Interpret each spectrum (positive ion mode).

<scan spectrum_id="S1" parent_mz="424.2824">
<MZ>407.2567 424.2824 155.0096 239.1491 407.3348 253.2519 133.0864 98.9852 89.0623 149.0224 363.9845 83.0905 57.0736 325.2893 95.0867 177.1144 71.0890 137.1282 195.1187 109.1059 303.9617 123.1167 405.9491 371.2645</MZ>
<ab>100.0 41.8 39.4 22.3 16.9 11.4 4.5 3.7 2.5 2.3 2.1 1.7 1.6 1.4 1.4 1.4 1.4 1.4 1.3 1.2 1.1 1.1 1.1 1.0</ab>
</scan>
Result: Precursor loses NH3 to 407.2567. Tentative formulas, best first: C20H43NO6P+ (score 0.53, explains 68%); C25H39NNaO3+ (score 0.15, explains 71%). Assuming C20H43NO6P+: assigned ions: 407.2567 C20H40O6P+, 253.2519 C17H33O+, 155.0096 C3H8O5P+, 133.0864 C6H13O3+. Eluted at 107 s.

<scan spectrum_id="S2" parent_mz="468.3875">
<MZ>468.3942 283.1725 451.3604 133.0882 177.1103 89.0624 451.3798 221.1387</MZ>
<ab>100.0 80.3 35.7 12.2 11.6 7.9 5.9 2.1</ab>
<annotation>"C24H54NO7+ precursor" "C12H27O7+" "C24H51O7+" "" "" "" "" ""</annotation>
</scan>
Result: C24H54NO7+; most likely C24H50O7 as [M+NH4]+. No structure assigned. This scan alone may not settle the call. Eluted at 93 s.
Candidates for C24H50O7 [M+NH4]+, with the chance of each: Hexaethylene glycol monododecyl ether, CCCCCCCCCCCCOCCOCCOCCOCCOCCOCCO (41%); CCCCCCCCCCC(C)OCCOCCOCCOCCOCCOCCO (in silico) (4%); CCCCCCCC(CCCC)OCCOCCOCCOCCOCCOCCO (3%); other (52%)

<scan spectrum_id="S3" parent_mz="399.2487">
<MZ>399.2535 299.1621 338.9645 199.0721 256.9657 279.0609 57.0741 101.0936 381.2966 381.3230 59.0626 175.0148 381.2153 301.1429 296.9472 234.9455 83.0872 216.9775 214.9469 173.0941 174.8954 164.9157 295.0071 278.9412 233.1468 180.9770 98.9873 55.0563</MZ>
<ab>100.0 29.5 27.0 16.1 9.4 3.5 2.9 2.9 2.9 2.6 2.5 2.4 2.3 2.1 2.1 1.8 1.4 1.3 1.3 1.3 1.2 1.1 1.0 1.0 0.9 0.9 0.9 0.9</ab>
<annotation>"C18H40O7P+ precursor" "C12H28O6P+" "" "C6H16O5P+" "" "" "" "" "" "" "" "C6H8O4P+" "" "C11H26O7P+" "" "" "C6H11+" "" "" "" "" "" "" "" "" "" "" ""</annotation>
</scan>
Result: Likely Tri(butoxyethyl)phosphate, CCCCOCCOP(=O)(OCCOCCCC)OCCOCCCC or a close isomer (C18H39O7P, [M+H]+). Eluted at 230 s.
Candidates for C18H39O7P [M+H]+, with the chance of each: Tri(butoxyethyl)phosphate, CCCCOCCOP(=O)(OCCOCCCC)OCCOCCCC (40%); other (60%)

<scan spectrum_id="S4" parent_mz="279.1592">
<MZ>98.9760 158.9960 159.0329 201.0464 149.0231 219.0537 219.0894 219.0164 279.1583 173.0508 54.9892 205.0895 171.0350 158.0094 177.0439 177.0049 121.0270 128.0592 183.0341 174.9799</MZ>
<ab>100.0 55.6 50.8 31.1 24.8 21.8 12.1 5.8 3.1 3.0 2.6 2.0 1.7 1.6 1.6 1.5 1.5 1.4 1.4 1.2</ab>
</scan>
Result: Reads as calcium adduct ion (CaC10H27N2O4+). Eluted at 225 s.

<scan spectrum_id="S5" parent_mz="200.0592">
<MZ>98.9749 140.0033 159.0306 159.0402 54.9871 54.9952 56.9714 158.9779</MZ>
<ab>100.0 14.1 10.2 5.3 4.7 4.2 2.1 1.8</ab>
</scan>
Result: Reads as calcium adduct ion (CaC7H14NO3+). Eluted at 58 s.

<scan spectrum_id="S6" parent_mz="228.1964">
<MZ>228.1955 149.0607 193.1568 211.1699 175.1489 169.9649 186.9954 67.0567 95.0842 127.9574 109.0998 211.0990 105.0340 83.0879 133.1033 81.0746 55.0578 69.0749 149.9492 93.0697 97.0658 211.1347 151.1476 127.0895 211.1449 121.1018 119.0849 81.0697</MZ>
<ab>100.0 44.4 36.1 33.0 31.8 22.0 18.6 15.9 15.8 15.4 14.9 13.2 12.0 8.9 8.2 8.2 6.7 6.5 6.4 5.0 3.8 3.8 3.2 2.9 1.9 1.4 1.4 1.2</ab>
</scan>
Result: Composition C13H26NO2+; not identified further. Eluted at 213 s.

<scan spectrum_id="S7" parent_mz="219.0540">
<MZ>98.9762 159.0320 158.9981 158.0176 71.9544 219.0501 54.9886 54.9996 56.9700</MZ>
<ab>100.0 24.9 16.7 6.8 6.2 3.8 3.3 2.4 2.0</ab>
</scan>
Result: Likely metal adduct ion. Eluted at 148 s.

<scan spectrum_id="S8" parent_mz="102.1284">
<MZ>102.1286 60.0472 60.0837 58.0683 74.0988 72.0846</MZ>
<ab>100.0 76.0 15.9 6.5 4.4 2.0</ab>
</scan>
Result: Best ion formula, uncertain: C6H16N+. Eluted at 58 s.

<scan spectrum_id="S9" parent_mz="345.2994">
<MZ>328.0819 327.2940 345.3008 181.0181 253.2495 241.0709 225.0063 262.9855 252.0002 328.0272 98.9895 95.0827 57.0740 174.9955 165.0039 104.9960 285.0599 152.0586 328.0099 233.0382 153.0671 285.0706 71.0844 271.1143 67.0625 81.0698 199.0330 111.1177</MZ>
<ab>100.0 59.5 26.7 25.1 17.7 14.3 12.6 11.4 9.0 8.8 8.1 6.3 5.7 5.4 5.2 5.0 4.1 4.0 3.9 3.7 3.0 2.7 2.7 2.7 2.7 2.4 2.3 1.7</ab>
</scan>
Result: Best ion formula, uncertain: C20H41O4+. This scan alone may not settle the call. Some main peaks are unassigned, so the spectrum may be mixed. Eluted at 197 s.

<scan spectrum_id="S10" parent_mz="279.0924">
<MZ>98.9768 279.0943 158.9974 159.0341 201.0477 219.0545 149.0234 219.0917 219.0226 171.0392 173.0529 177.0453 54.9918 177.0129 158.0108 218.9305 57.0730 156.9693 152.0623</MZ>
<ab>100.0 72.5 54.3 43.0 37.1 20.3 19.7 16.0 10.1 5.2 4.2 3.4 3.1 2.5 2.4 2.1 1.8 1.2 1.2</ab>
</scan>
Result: Likely metal adduct ion. Eluted at 153 s.

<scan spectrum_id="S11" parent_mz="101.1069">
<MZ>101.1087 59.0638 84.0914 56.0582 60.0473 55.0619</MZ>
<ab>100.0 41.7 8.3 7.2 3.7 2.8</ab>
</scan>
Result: Best ion formula, uncertain: C5H13N2+. Possibly formed in the source. Eluted at 152 s.

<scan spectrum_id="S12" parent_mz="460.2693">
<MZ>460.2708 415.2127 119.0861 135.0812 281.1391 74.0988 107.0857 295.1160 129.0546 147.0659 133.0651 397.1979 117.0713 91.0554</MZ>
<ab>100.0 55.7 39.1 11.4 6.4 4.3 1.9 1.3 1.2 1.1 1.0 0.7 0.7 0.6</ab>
<annotation>"C26H38NO6+ precursor" "C24H31O6+" "C9H11+" "C9H11O+" "C15H21O5+" "" "" "" "" "" "" "" "" ""</annotation>
</scan>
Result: Best ion formula, uncertain: C26H38NO6+. Eluted at 34 s.

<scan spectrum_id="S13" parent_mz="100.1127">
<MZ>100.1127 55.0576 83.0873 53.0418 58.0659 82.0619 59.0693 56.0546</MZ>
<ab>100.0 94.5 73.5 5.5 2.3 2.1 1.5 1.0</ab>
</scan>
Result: Composition C6H14N+; not identified further. Eluted at 71 s.

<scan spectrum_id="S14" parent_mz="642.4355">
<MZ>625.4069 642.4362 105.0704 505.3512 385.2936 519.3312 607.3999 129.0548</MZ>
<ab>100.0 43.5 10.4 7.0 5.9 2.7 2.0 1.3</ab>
<annotation>"C38H57O7+" "C38H60NO7+ precursor" "C8H9+" "C30H49O6+" "C22H41O5+" "" "" ""</annotation>
</scan>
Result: Best ion formula, uncertain: C38H60NO7+. Eluted at 293 s.
Candidates for C38H56O7 [M+NH4]+, with the chance of each: CCCCCCCCCCCCCCCC(=O)OCC(O)C1OC(c2ccc(C)cc2)OC2COC(c3ccc(C)cc3)OC21 (in silico) (10%); other (90%)

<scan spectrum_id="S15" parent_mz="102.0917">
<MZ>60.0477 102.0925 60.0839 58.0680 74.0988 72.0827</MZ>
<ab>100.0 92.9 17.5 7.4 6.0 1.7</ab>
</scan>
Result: Best ion formula, uncertain: C5H12NO+. Eluted at 135 s.

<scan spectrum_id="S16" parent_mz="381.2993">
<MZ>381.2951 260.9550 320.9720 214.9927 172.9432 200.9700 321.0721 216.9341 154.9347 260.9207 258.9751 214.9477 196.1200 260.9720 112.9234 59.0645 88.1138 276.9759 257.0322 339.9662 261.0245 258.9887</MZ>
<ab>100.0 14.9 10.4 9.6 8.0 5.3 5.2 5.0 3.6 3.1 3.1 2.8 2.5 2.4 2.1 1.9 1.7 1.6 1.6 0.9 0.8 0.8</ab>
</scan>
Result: Best ion formula, uncertain: C21H42NaO4+. Another ion of the same compound would help confirm this. Eluted at 225 s.

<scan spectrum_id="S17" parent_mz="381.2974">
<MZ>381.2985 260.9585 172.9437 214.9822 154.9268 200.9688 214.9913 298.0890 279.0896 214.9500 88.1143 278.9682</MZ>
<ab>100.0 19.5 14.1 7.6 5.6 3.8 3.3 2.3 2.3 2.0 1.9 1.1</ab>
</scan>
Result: Best ion formula, uncertain: C21H42NaO4+. Another ion of the same compound would help confirm this. Eluted at 201 s.

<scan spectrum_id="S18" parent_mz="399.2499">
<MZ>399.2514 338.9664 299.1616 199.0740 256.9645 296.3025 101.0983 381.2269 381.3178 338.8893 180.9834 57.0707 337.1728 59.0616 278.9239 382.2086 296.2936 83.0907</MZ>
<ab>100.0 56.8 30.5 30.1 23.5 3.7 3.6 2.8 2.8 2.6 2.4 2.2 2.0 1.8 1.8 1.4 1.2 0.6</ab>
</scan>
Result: Best ion formula, uncertain: C18H40O7P+. Eluted at 92 s.

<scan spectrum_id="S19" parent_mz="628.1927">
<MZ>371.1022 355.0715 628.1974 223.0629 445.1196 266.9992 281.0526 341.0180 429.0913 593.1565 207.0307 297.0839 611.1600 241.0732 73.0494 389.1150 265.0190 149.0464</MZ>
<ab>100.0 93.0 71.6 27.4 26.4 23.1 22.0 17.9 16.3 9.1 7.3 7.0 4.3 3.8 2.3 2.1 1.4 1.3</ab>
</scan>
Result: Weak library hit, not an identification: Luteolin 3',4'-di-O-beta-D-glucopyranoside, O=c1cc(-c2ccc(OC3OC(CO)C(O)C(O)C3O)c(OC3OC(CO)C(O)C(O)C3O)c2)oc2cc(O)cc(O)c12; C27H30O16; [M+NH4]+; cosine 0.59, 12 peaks. Eluted at 238 s.

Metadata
Study design: Mice fed a 5% ethanol diet for 10 days were injected with adenovirus expressing shRNA against Bmal1 or a control shRNA (Lacz) to test how Bmal1 knockdown affects liver metabolism. Liver tissue from each group was pooled. Pooled plasma, lipid standards and pooled experiment samples served as QC and standards.
Material: lipid standards
Run type: standard
Method: positive mode
Title: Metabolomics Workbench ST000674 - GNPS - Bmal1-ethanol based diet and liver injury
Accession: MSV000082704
